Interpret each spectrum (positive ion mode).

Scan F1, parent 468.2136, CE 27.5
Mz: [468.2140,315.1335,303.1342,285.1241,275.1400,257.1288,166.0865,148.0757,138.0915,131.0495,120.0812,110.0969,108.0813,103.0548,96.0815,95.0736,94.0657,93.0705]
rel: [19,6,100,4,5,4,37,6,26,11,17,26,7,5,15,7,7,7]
ann: ["C25H30N3O6+ (precursor)",null,"C16H19N2O4+","C16H17N2O3+","C15H19N2O3+",null,"C9H12NO2+","C9H10NO+","C8H12NO+","C9H7O+","C8H10N+","C7H12N+","C7H10N+","C8H7+","C6H10N+",null,"C6H8N+","C7H9+"]
Call: C25H30N3O6+; most likely C25H29N3O6 as [M+H]+. No structure assigned. (p = 0.72).

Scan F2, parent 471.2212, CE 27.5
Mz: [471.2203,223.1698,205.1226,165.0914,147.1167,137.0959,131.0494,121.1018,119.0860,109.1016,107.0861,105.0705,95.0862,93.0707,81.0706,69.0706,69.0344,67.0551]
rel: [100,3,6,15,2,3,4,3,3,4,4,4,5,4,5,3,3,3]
ann: ["C22H32N4NaO6+ (precursor)","C14H23O2+","C13H17O2+","C10H13O2+","C11H15+","C9H13O+","C9H7O+","C9H13+","C9H11+","C8H13+","C8H11+","C8H9+","C7H11+","C7H9+","C6H9+","C5H9+","C4H5O+","C5H7+"]
Call: Ion formula probably C22H32N4NaO6+. The call may need more than this one scan. (p = 0.55).

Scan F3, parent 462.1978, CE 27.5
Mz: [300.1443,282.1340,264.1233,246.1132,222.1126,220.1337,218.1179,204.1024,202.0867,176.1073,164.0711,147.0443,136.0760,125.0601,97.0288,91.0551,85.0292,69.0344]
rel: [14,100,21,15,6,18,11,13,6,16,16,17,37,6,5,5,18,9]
ann: ["C14H22NO6+","C14H20NO5+","C14H18NO4+","C14H16NO3+","C12H16NO3+","C13H18NO2+","C13H16NO2+","C12H14NO2+","C12H12NO2+","C11H14NO+","C9H10NO2+","C9H7O2+","C8H10NO+","C7H9O2+","C5H5O2+","C7H7+","C4H5O2+","C4H5O+"]
Call: Ion formula probably C20H32NO11+. (p = 0.83).

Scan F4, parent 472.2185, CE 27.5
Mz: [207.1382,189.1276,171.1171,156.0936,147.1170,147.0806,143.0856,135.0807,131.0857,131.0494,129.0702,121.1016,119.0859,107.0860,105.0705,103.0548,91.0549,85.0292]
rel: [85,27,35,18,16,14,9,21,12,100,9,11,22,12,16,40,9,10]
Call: Tentative formulas, best first: C22H34NO10+, score 0.85. Top candidate: [M+NH4]+ of C22H30O10. Under C22H34NO10+: fragments: 207.1382 C13H19O2+, 189.1276 C13H17O+, 171.1171 C13H15+, 147.1170 C11H15+, 147.0806 C10H11O+, 143.0856 C11H11+, 135.0807 C9H11O+, 131.0857 C10H11+, 131.0494 C9H7O+, 129.0702 C10H9+, 121.1016 C9H13+, 119.0859 C9H11+, 107.0860 C8H11+, 105.0705 C8H9+, 103.0548 C8H7+, 91.0549 C7H7+, 85.0292 C4H5O2+.

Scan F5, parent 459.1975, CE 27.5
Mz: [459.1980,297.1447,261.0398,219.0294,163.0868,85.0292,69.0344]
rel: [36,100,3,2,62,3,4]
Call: Neutral losses: C6H10O5 to 297.1447. Tentative formulas, best first: C20H31N2O10+, score 0.54. Under C20H31N2O10+: fragment formulas: 297.1447 C14H21N2O5+, 163.0868 C9H11N2O+.

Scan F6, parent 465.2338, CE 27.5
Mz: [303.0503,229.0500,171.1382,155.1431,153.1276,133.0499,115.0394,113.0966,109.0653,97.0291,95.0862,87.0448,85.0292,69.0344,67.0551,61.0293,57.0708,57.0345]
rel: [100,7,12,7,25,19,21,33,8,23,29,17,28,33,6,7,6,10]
ann: [null,"C13H9O4+","C10H19O2+","C10H19O+","C10H17O+","C5H9O4+","C5H7O3+","C7H13O+","C7H9O+","C5H5O2+","C7H11+","C4H7O2+","C4H5O2+","C4H5O+","C5H7+","C2H5O2+","C4H9+","C3H5O+"]
Call: Ion formula C21H37O11+; adduct and structure open. (p = 1.00).

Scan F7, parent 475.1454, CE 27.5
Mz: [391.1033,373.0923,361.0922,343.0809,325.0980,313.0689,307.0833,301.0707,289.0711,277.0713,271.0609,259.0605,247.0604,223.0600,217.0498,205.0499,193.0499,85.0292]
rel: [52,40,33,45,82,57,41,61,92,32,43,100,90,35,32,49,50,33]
ann: ["C19H19O9+ loss of CH8O4","C19H17O8+","C18H17O8+","C18H15O7+",null,null,"C15H15O7+",null,null,"C14H13O6+",null,"C14H11O5+","C13H11O5+","C11H11O5+","C12H9O4+","C11H9O4+","C10H9O4+","C4H5O2+"]
Call: Tentatively CC(=O)c1c(O)c(C2OC(CO)C(O)C(O)C2O)c(O)c2c1OC1(C2)OC(CO)C(O)C1O or a related isomer (C20H26O13, [M+H]+). (p = 0.51).
Possible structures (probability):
  CC(=O)c1c(O)c(C2OC(CO)C(O)C(O)C2O)c(O)c2c1OC1(C2)OC(CO)C(O)C1O as [M+H]+: 0.29
  CC(=O)c1c(O)c(C2OC(CO)C(O)C(O)C2O)c(O)c(C2OC(CO)C(O)C(O)C2O)c1O as [M+H-H2O]+: 0.17
  not listed: 0.54

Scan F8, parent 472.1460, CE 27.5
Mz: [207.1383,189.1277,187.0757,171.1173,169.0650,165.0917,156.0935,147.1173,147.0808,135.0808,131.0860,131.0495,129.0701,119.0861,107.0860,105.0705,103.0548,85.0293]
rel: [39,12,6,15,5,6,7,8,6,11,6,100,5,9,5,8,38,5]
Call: Tentative formulas, best first: C20H26NO12+, score 0.86. Top candidate: [M+NH4]+ of C20H22O12. Under C20H26NO12+: fragment formulas: 207.1383 C13H19O2+, 189.1277 C13H17O+, 187.0757 C12H11O2+, 171.1173 C13H15+, 169.0650 C12H9O+, 165.0917 C10H13O2+, 147.1173 C11H15+, 147.0808 C10H11O+, 135.0808 C9H11O+, 131.0860 C10H11+, 131.0495 C9H7O+, 129.0701 C10H9+, 119.0861 C9H11+, 107.0860 C8H11+, 105.0705 C8H9+, 103.0548 C8H7+, 85.0293 C4H5O2+.

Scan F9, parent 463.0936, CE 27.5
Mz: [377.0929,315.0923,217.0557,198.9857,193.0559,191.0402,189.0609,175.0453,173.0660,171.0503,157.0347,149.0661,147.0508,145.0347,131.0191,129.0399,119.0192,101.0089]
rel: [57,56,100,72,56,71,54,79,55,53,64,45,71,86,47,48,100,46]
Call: Neutral losses: C3H2O3 to 377.0929.

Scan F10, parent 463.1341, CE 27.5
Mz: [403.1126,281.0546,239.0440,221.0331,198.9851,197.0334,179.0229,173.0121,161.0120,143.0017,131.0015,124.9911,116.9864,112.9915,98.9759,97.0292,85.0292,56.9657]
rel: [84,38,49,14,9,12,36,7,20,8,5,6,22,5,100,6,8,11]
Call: Small ions: 97.0292 C5H5O2+, 85.0292 C4H5O2+.

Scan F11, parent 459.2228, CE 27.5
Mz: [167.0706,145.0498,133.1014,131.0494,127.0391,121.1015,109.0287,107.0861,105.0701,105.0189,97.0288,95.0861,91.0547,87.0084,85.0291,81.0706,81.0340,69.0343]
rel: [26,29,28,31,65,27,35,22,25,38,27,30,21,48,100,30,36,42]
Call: Small ions: 133.1014 C10H13+, 127.0391 C6H7O3+, 121.1015 C9H13+, 109.0287 C6H5O2+, 107.0861 C8H11+, 105.0701 C8H9+, 105.0189 C3H5O4+, 97.0288 C5H5O2+, 95.0861 C7H11+, 91.0547 C7H7+, 87.0084 C3H3O3+, 85.0291 C4H5O2+, 81.0706 C6H9+, 81.0340 C5H5O+, 69.0343 C4H5O+.

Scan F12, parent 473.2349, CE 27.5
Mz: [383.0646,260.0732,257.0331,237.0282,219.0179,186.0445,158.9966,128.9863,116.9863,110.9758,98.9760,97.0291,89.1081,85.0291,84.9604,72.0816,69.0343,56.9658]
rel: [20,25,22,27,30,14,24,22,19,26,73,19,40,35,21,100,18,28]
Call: Small ions: 97.0291 C5H5O2+, 89.1081 C4H13N2+, 85.0291 C4H5O2+, 69.0343 C4H5O+.

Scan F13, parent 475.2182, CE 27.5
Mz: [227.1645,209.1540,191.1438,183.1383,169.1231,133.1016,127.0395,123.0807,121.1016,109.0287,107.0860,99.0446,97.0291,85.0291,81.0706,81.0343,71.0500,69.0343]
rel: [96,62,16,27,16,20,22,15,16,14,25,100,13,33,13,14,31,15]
ann: ["C13H23O3+","C13H21O2+","C13H19O+","C11H19O2+","C10H17O2+","C10H13+","C6H7O3+","C8H11O+","C9H13+","C6H5O2+","C8H11+","C5H7O2+","C5H5O2+","C4H5O2+","C6H9+","C5H5O+","C4H7O+","C4H5O+"]
Call: C22H35O11+; most likely C22H34O11 as [M+H]+. No structure assigned. (p = 0.82).

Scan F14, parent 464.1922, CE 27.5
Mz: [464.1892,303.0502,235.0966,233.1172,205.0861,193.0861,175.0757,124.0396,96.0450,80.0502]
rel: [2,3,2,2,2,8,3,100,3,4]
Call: Small ions: 124.0396 C6H6NO2+. Tentative formulas, best first: C23H30NO9+, score 0.89.

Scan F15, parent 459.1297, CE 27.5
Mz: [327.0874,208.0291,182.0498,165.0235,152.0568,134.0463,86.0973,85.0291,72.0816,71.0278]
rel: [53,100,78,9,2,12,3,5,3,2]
ann: ["C11H15N6O4S+ (piece *n1cnc2c(NC(=O)NC(C(=O)O)C(C)O)nc(SC)nc21)","C7H6N5OS+","C6H8N5S+","C6H5N4S+",null,"C5H4N5+",null,"C4H5O2+",null,null]
Call: [M+H]+ of C16H22N6O8S, probably CSc1nc(NC(=O)NC(C(=O)O)C(C)O)c2ncn(C3OC(CO)C(O)C3O)c2n1. Likely class: Purine nucleosides. (p = 0.72).
Possible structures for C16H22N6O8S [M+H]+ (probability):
  CSc1nc(NC(=O)NC(C(=O)O)C(C)O)c2ncn(C3OC(CO)C(O)C3O)c2n1: 0.72
  not listed: 0.28

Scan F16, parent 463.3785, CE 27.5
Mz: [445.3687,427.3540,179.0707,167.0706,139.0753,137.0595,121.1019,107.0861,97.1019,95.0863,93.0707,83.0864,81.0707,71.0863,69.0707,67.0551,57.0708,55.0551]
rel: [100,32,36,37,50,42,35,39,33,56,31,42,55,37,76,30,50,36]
ann: ["C29H49O3+ loss of H2O",null,"C10H11O3+","C9H11O3+","C8H11O2+","C8H9O2+","C9H13+","C8H11+","C7H13+","C7H11+","C7H9+","C6H11+","C6H9+","C5H11+","C5H9+","C5H7+","C4H9+","C4H7+"]
Call: C29H51O4+; most likely C29H50O4 as [M+H]+. No structure assigned. (p = 0.79).

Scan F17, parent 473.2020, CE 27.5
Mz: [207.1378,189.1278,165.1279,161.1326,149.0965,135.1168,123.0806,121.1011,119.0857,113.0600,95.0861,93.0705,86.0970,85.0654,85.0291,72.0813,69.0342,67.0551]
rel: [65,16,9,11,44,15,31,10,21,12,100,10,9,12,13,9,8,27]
ann: ["C13H19O2+","C13H17O+","C11H17O+","C12H17+","C10H13O+","C10H15+","C8H11O+","C9H13+","C9H11+","C6H9O2+","C7H11+","C7H9+",null,"C5H9O+","C4H5O2+",null,"C4H5O+","C5H7+"]
Call: C22H33O11+; most likely C22H32O11 as [M+H]+. No structure assigned. (p = 0.87).

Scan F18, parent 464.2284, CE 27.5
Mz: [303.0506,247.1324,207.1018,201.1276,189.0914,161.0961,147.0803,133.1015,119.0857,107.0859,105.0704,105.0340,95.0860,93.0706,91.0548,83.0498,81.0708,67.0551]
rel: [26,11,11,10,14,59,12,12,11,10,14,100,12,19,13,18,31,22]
ann: [null,null,"C12H15O3+","C14H17O+","C12H13O2+","C11H13O+","C10H11O+","C10H13+","C9H11+","C8H11+","C8H9+","C7H5O+","C7H11+","C7H9+","C7H7+","C5H7O+","C6H9+","C5H7+"]
Call: Ion formula probably C24H34NO8+. (p = 0.89).

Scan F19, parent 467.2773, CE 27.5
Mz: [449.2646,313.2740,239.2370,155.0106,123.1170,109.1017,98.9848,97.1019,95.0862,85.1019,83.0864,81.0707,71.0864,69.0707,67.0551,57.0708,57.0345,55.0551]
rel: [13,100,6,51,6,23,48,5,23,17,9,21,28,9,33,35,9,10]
ann: [null,"C19H37O3+","C16H31O+","C3H8O5P+","C9H15+","C8H13+","H4O4P+","C7H13+","C7H11+","C6H13+","C6H11+","C6H9+","C5H11+","C5H9+","C5H7+","C4H9+","C3H5O+","C4H7+"]
Call: Ion formula probably C22H44O8P+. Likely class: Glycerophospholipids. (p = 0.68).

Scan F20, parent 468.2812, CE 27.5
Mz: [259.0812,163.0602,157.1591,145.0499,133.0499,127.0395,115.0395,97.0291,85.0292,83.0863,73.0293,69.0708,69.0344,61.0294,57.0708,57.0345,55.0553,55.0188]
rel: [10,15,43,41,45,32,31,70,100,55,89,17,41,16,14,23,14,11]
ann: [null,"C6H11O5+","C10H21O+","C6H9O4+","C5H9O4+","C6H7O3+","C5H7O3+","C5H5O2+","C4H5O2+","C6H11+","C3H5O2+","C5H9+","C4H5O+","C2H5O2+","C4H9+","C3H5O+","C4H7+","C3H3O+"]
Call: Tentatively CC(C)=CCCC(C)CCOC1OC(COC2OCC(O)C(O)C2O)C(O)C(O)C1O or a related isomer (C21H38O10, [M+NH4]+). (p = 0.51).
Possible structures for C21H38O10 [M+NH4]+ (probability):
  CC(C)=CCCC(C)CCOC1OC(COC2OCC(O)C(O)C2O)C(O)C(O)C1O: 0.17
  not listed: 0.83

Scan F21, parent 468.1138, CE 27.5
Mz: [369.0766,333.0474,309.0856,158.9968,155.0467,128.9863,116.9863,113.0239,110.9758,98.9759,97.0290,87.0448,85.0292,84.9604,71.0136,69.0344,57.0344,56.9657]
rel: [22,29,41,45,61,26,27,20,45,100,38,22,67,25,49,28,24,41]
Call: Small ions: 113.0239 C5H5O3+, 97.0290 C5H5O2+, 87.0448 C4H7O2+, 85.0292 C4H5O2+.

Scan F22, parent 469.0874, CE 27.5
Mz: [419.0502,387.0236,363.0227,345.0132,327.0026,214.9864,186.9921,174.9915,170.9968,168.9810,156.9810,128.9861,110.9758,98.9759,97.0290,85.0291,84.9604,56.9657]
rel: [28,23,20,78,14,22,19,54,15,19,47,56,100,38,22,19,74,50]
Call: Probably not a sample metabolite as such: calcium adduct ion, CaC16H21N4O10+. (p = 0.64).

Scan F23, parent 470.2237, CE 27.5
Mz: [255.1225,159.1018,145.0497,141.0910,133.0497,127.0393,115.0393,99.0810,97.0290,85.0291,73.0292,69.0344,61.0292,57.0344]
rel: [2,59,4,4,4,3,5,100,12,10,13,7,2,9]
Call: Tentative formulas, best first: C19H36NO12+, score 0.87. Top candidate: [M+NH4]+ of C19H32O12. Under C19H36NO12+: assigned ions: 159.1018 C8H15O3+, 133.0497 C5H9O4+, 115.0393 C5H7O3+, 99.0810 C6H11O+, 97.0290 C5H5O2+, 85.0291 C4H5O2+, 73.0292 C3H5O2+, 69.0344 C4H5O+, 57.0344 C3H5O+.

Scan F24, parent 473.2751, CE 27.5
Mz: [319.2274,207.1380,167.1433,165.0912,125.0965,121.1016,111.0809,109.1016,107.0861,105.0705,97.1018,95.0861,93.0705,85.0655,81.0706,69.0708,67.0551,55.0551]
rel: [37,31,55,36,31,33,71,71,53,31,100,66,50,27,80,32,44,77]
ann: ["C20H31O3+","C13H19O2+","C11H19O+","C10H13O2+","C8H13O+","C9H13+","C7H11O+","C8H13+","C8H11+","C8H9+","C7H13+","C7H11+","C7H9+","C5H9O+","C6H9+","C5H9+","C5H7+","C4H7+"]
Call: Ion formula probably C24H41O9+. (p = 0.83).

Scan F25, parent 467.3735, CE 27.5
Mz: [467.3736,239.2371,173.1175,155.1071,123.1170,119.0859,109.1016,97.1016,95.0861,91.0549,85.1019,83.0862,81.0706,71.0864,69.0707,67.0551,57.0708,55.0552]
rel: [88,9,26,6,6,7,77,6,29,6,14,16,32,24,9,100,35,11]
ann: ["C28H51O5+ (precursor)","C16H31O+","C9H17O3+","C9H15O2+","C9H15+","C9H11+","C8H13+","C7H13+","C7H11+","C7H7+","C6H13+","C6H11+","C6H9+","C5H11+","C5H9+","C5H7+","C4H9+","C4H7+"]
Call: Ion formula probably C28H51O5+. (p = 0.81).

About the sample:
Species named by the depositors: Euonymus alatus
Instrument: Q Exactive
Dataset: Reference metabolome of Euonymus alatus, several tissues, redundant spectra removed
